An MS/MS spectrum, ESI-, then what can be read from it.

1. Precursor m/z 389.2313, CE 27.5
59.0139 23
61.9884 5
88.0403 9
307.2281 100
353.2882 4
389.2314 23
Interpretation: Low-mass fragments fit 88.0403 C3H6NO2-, 59.0139 C2H3O2-.

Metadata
Source given for the study: Zea mays
MS platform: Q Exactive
Dataset: Reference metabolome of Zea mays, several tissues, redundant spectra removed
